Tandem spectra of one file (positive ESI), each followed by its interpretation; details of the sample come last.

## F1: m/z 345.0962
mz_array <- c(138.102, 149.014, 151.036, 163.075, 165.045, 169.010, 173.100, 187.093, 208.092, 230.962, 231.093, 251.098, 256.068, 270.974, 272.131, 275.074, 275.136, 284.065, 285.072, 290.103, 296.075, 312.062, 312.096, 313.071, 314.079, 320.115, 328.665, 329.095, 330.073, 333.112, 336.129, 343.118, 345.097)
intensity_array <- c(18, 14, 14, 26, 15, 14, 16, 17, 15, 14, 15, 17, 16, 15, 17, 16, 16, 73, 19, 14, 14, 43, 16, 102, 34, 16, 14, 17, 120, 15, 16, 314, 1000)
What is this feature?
Ion C18H17O7+, likely [M+H]+ of C18H16O7; structure open. A better scan would help confirm this. Retention time: 5.0 min.
Peak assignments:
  345.097 = C18H17O7+ (precursor)
  313.071 = C17H13O6+
  163.075 = C10H11O2+

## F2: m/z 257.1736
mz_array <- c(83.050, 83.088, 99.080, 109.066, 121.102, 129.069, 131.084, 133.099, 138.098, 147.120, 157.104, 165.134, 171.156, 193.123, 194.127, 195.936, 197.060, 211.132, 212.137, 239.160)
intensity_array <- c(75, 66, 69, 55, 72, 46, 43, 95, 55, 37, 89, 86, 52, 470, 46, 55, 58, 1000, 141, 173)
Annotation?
Best ion formula, uncertain: C14H25O4+. A better scan would help confirm this. Retention time: 5.0 min.
Peak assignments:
  211.132 = C12H19O3+
  193.123 = C12H17O2+
  133.099 = C10H13+
  131.084 = C10H11+
  129.069 = C10H9+
  121.102 = C9H13+
  109.066 = C7H9O+
  99.080 = C6H11O+
  83.050 = C5H7O+

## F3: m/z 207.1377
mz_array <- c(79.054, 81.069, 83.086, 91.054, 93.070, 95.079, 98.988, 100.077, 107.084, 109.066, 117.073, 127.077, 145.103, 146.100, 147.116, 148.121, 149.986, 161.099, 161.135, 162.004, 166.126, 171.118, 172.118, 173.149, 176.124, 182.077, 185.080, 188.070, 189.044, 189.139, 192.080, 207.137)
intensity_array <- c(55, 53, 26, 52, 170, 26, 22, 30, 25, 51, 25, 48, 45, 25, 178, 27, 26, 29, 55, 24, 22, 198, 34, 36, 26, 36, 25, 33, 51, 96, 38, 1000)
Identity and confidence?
Composition C13H19O2+; not identified further. Retention time: 5.1 min.

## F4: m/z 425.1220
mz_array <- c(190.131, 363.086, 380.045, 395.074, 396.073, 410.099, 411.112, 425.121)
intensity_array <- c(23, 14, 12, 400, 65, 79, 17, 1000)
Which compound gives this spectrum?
Tentatively Nobiletin, COc1ccc(-c2cc(=O)c3c(OC)c(OC)c(OC)c(OC)c3o2)cc1OC (C21H22O8, [M+Na]+). Retention time: 5.2 min.
Candidates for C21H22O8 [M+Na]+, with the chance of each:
  Nobiletin, COc1ccc(-c2cc(=O)c3c(OC)c(OC)c(OC)c(OC)c3o2)cc1OC 69%
  something else 31%
Peak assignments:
  425.121 = C21H22NaO8+ (precursor)
  395.074 = C19H16NaO8+

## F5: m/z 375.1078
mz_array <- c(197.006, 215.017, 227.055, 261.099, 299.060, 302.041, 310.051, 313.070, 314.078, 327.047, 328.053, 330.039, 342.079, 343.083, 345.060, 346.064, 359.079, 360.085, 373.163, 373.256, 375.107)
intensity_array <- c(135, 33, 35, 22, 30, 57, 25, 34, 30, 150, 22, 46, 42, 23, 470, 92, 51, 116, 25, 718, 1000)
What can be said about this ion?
Composition C19H19O8+; not identified further. Retention time: 5.3 min.
Peak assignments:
  375.107 = C19H19O8+ (precursor)
  345.060 = C17H13O8+
  327.047 = C17H11O7+
  313.070 = C17H13O6+
  227.055 = C10H11O6+
  215.017 = C8H7O7+
  197.006 = C8H5O6+

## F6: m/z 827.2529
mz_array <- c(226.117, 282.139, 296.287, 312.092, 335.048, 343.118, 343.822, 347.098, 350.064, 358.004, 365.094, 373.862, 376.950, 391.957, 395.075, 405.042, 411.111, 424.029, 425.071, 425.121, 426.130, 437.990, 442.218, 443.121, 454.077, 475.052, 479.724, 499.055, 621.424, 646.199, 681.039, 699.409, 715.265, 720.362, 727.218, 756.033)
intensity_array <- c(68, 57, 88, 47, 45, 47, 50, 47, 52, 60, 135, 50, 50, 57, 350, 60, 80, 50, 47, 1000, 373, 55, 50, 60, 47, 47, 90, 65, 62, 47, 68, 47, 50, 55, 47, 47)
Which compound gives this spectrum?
Tentatively Nobiletin, COc1ccc(-c2cc(=O)c3c(OC)c(OC)c(OC)c(OC)c3o2)cc1OC or a related isomer (C21H22O8, [2M+Na]+). This ion alone may not settle the call. Retention time: 5.3 min.
Peak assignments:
  475.052 = C21H15O13+
  443.121 = C28H20NaO4+
  347.098 = C14H19O10+
  343.118 = C19H19O6+

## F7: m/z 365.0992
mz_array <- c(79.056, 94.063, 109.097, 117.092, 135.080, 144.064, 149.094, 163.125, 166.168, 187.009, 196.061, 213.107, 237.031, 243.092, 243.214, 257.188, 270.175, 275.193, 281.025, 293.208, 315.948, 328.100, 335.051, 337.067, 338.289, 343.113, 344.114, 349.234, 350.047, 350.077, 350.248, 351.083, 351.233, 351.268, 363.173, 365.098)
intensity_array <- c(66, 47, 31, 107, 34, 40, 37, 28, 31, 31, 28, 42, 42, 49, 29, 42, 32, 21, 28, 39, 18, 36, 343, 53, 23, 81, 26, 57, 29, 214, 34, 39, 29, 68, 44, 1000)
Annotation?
Ion C19H18NaO6+, likely [M+Na]+ of C19H18O6; structure open. Retention time: 5.3 min.

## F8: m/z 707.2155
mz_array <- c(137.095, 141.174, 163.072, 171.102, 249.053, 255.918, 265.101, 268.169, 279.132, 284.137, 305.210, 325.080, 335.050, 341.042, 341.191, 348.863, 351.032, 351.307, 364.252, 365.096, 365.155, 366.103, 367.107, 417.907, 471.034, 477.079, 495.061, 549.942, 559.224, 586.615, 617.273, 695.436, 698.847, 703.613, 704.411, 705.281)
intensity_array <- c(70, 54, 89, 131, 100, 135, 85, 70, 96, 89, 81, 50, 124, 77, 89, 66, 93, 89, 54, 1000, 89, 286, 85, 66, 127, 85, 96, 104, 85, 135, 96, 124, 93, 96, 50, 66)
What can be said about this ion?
Ion C38H36NaO12+, likely [2M+Na]+ of C19H18O6; structure open. This ion alone may not settle the call. Retention time: 5.3 min.
Peak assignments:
  325.080 = C20H14NaO3+
  171.102 = C9H15O3+
  163.072 = C8H12NaO2+
  137.095 = C9H13O+

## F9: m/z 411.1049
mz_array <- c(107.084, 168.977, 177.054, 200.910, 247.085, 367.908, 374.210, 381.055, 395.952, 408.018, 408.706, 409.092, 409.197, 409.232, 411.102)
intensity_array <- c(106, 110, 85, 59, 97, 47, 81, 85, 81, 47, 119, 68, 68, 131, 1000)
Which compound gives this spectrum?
Best ion formula, uncertain: C20H20NaO8+. A better scan would help confirm this. Retention time: 5.4 min.

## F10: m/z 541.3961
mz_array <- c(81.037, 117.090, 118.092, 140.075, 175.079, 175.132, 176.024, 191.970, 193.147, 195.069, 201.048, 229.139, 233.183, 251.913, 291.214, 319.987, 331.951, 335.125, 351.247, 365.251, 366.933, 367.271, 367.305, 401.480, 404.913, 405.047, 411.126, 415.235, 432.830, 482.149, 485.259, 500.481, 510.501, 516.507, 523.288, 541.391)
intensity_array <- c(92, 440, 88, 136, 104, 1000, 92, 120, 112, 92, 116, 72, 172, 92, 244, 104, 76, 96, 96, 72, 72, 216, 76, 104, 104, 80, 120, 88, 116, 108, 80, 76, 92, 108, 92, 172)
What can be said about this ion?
Likely PPG (9), CC(O)COC(C)COC(C)COC(C)COC(C)COC(C)COC(C)COC(C)COC(C)CO (C27H56O10, [M+H]+). Retention time: 5.4 min.
Candidates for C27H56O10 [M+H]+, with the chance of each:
  PPG (9), CC(O)COC(C)COC(C)COC(C)COC(C)COC(C)COC(C)COC(C)COC(C)CO 79%
  something else 21%
Peak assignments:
  541.391 = C27H57O10+ (precursor)
  367.271 = C18H39O7+
  365.251 = C18H37O7+
  291.214 = C15H31O5+
  175.132 = C9H19O3+
  117.090 = C6H13O2+

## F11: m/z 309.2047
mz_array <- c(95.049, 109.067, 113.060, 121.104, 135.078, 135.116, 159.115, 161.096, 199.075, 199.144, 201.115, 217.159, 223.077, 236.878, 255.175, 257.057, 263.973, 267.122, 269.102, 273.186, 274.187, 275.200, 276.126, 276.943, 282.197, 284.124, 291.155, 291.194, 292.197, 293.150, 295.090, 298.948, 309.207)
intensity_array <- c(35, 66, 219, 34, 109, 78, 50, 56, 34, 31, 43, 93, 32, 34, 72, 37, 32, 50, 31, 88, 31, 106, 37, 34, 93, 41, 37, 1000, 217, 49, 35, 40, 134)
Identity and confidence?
Best ion formula, uncertain: C18H29O4+. Retention time: 5.4 min.
Peak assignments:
  309.207 = C18H29O4+ (precursor)
  291.194 = C18H27O3+
  273.186 = C18H25O2+
  255.175 = C18H23O+
  217.159 = C15H21O+
  161.096 = C11H13O+
  159.115 = C12H15+
  135.116 = C10H15+
  113.060 = C6H9O2+

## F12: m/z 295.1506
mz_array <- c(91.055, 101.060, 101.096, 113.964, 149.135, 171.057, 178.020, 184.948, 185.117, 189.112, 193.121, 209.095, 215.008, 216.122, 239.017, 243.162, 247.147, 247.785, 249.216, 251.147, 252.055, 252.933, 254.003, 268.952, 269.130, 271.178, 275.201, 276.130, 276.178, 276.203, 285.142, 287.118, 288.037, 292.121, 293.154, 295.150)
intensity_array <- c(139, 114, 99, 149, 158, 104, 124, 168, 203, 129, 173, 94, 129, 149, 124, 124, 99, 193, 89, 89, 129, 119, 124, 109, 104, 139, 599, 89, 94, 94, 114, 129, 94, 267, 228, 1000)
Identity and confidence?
Mass differences fit CH4S to 247.147. No confident formula. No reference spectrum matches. Retention time: 5.5 min.

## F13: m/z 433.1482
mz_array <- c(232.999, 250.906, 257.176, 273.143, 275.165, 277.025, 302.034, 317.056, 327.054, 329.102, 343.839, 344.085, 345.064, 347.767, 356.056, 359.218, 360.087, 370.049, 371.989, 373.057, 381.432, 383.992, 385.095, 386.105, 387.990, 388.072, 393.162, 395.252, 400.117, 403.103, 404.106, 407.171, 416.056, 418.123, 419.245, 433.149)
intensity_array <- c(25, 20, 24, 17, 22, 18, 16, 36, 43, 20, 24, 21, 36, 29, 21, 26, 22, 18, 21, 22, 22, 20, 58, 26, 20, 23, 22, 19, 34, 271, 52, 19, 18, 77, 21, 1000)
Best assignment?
Ion C22H25O9+, likely [M+H]+ of C22H24O9; structure open. Retention time: 5.5 min.
Peak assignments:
  433.149 = C22H25O9+ (precursor)
  403.103 = C20H19O9+
  329.102 = C18H17O6+

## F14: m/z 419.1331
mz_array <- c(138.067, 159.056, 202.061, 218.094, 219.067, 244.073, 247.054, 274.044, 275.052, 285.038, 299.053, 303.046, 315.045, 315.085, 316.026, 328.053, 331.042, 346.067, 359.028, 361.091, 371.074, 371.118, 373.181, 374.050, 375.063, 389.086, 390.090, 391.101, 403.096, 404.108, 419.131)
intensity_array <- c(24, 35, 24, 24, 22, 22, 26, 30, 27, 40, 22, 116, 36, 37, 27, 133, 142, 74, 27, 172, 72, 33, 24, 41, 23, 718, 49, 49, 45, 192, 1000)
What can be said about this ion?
Tentatively 7-Hydroxy-3,3',4',5,6,8-hexamethoxyflavone, COc1ccc(-c2oc3c(OC)c(O)c(OC)c(OC)c3c(=O)c2OC)cc1OC or a related isomer (C21H22O9, [M+H]+). Retention time: 5.7 min.
Candidates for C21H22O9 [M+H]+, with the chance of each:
  COc1ccc(-c2oc3c(OC)c(OC)c(OC)c(O)c3c(=O)c2OC)cc1OC 17%
  7-Hydroxy-3,3',4',5,6,8-hexamethoxyflavone, COc1ccc(-c2oc3c(OC)c(O)c(OC)c(OC)c3c(=O)c2OC)cc1OC 4%
  Natsudaidain, COc1ccc(-c2oc3c(OC)c(OC)c(OC)c(OC)c3c(=O)c2O)cc1OC 4%
  something else 75%
Peak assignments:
  419.131 = C21H23O9+ (precursor)
  391.101 = C19H19O9+
  389.086 = C19H17O9+
  371.074 = C19H15O8+
  361.091 = C18H17O8+
  331.042 = C16H11O8+
  315.085 = C17H15O6+
  303.046 = C15H11O7+
  285.038 = C15H9O6+

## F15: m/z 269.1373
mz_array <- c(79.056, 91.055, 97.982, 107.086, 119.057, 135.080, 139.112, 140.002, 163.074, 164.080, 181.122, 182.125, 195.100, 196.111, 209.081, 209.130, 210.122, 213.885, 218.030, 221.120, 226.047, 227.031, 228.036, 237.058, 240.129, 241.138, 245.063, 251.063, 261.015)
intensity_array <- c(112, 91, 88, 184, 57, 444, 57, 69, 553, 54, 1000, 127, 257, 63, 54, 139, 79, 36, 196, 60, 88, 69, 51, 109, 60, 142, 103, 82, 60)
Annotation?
Best ion formula, uncertain: C14H21O5+. Retention time: 5.7 min.
Peak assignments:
  209.081 = C11H13O4+
  195.100 = C11H15O3+
  181.122 = C11H17O2+
  163.074 = C10H11O2+
  139.112 = C9H15O+
  135.080 = C9H11O+
  107.086 = C8H11+
  91.055 = C7H7+

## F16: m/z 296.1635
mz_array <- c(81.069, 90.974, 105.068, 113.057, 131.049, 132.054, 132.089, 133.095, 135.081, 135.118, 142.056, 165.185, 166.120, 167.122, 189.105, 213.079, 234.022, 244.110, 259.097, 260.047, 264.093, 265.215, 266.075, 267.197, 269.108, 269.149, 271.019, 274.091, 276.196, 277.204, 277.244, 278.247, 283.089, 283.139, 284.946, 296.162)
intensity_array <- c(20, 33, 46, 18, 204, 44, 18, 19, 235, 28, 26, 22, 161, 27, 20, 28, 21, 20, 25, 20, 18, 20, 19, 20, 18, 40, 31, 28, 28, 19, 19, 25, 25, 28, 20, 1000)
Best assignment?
Ion C19H22NO2+, likely [M+H]+ of C19H21NO2; structure open. Retention time: 5.8 min.

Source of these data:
Organism or sample type: Citrus sinensis
Mass spectrometer: maXis 4G
Extract: ethanol (100%)
Material: leaf
Project: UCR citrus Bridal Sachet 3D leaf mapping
